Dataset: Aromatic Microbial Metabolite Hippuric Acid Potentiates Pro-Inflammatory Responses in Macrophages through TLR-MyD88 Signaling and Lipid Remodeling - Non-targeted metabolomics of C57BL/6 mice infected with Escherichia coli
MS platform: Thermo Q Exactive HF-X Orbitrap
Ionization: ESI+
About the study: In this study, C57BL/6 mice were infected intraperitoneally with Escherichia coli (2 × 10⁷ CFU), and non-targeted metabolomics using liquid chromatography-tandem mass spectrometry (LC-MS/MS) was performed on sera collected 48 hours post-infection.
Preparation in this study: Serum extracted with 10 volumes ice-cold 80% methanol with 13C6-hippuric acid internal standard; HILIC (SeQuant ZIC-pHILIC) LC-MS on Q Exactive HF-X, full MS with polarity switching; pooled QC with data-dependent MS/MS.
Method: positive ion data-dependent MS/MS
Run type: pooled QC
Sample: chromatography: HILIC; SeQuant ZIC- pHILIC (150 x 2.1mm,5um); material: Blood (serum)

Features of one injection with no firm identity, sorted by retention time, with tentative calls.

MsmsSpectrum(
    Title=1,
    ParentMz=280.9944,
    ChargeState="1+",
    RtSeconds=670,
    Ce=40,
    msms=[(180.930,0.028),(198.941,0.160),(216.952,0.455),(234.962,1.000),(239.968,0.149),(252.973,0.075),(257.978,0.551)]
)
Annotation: Reads as inorganic or metal-containing ion. Estimated probability 0.80.

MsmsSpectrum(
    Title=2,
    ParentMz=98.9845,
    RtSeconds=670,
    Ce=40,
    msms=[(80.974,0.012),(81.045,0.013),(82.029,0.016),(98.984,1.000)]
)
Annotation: The ion is H4O4P+. Possibly formed in the source.

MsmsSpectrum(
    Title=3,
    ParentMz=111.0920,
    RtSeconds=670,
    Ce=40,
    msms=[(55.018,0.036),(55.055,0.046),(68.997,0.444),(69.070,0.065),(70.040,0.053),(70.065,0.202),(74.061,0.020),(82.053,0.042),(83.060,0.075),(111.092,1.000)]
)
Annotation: The ion is C6H11N2+. The spectrum may be mixed.

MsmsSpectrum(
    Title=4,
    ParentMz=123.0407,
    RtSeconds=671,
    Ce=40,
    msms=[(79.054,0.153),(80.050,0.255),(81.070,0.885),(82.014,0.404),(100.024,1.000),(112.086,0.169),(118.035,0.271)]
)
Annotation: Probably not a sample metabolite as such: magnesium adduct ion, MgC4H7N2O+. Estimated probability 0.75.

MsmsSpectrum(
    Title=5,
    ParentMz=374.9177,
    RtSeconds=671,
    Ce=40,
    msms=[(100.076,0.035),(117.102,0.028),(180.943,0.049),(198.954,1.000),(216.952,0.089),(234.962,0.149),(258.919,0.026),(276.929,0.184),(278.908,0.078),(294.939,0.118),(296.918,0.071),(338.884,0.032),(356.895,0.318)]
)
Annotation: Reads as inorganic or metal-containing ion. Estimated probability 0.80.

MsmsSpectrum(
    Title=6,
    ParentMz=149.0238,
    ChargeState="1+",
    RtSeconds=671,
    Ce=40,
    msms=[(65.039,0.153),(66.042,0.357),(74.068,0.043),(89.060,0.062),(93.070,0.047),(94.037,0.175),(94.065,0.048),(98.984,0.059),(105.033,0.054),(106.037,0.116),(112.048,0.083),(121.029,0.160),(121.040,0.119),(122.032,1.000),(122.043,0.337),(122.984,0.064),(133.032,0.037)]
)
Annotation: Best ion formula, uncertain: C8H5O3+. Some main peaks are unassigned, so the spectrum may be mixed.

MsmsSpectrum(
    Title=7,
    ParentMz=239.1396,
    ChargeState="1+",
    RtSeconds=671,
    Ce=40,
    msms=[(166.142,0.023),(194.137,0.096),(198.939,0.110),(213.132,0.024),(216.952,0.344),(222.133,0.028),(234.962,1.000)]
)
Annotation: The ion is C12H19N2O3+. Another ion of the same compound would help confirm this. Some main peaks are unassigned, so the spectrum may be mixed.

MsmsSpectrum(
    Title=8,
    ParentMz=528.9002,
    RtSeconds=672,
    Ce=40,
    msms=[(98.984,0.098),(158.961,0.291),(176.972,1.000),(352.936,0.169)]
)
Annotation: Reads as inorganic or metal-containing ion. Estimated probability 0.80.

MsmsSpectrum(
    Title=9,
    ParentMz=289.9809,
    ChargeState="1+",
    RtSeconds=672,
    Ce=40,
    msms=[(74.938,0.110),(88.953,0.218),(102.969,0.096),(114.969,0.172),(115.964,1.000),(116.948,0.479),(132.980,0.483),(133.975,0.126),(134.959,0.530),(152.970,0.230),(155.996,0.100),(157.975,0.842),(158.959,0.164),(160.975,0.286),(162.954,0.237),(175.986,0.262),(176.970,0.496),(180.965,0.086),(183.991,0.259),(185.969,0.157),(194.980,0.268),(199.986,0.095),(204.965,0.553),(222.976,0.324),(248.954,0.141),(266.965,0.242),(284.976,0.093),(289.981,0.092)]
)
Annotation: Reads as inorganic or metal-containing ion. Estimated probability 0.80.

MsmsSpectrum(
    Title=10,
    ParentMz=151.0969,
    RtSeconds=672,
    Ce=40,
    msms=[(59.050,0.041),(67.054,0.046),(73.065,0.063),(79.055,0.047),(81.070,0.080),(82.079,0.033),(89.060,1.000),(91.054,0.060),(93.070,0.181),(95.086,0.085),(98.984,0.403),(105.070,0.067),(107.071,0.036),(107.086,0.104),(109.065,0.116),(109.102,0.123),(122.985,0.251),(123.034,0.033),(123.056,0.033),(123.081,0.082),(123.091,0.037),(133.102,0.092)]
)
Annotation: [M+H]+ of C6H14O4; a weak lead is Triethylene glycol, OCCOCCOCCO or something close to it.

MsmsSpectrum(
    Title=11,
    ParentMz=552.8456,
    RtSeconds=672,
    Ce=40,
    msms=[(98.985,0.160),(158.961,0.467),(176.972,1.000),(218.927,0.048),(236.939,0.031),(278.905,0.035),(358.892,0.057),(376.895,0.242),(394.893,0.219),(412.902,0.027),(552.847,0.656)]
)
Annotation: Reads as inorganic or metal-containing ion. Estimated probability 0.80.

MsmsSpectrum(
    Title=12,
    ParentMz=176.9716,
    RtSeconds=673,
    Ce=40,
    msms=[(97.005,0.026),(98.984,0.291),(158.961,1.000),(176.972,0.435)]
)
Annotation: Tentatively Medronic acid, O=P(O)(O)CP(=O)(O)O (CH6O6P2, [M+H]+). Class: Organic phosphonic acids and derivatives. Estimated probability 0.54.
Structure candidates for CH6O6P2 [M+H]+, most likely first: Medronic acid, O=P(O)(O)CP(=O)(O)O: 54% | not listed: 46%
Annotated peaks: 158.961 CH5O5P2+ loss of H2O | 176.972 CH7O6P2+ precursor

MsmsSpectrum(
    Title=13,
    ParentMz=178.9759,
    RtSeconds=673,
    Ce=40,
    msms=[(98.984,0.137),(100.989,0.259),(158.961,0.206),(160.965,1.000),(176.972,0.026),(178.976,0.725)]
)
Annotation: Reads as inorganic or metal-containing ion. Estimated probability 0.80.

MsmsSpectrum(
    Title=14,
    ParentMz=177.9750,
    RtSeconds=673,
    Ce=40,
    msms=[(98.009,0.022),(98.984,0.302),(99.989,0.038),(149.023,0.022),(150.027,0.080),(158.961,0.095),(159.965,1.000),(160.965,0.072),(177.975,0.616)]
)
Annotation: The ion is CH7O6P2+. The selected precursor is its M+1 isotope peak.

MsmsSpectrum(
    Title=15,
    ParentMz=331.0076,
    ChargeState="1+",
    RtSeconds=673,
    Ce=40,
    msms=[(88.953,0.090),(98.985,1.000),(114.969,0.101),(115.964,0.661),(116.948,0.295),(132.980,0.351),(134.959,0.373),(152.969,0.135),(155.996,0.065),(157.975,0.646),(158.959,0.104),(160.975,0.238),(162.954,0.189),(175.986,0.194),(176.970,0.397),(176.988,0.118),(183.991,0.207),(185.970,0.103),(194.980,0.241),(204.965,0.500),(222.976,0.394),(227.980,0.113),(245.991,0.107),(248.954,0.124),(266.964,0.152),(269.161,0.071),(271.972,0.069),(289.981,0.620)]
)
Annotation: Reads as inorganic or metal-containing ion. Estimated probability 0.80.

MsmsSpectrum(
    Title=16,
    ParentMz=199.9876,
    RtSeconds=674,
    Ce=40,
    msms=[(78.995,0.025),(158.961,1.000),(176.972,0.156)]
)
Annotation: Best ion formula, uncertain: C3H8NO5P2+. Estimated probability 0.75.
Annotated peaks: 158.961 CH5O5P2+ loss of C2H3N

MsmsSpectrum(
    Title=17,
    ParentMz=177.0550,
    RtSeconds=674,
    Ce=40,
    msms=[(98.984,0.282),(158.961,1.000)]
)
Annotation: Probably not a sample metabolite as such: calcium adduct ion, CaC4H13N2O3+. Estimated probability 0.64. The spectrum may be mixed.

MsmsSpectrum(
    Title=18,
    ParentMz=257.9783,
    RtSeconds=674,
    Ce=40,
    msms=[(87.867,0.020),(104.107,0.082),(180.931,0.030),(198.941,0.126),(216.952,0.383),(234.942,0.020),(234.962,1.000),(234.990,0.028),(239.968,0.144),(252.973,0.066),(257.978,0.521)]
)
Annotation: Reads as inorganic or metal-containing ion. Estimated probability 0.80.

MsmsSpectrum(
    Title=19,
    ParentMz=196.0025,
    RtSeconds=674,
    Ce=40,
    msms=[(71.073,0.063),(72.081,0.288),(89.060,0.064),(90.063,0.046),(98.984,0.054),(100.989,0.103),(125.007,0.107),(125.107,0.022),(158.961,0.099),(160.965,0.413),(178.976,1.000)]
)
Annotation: Reads as inorganic or metal-containing ion. Estimated probability 0.80.
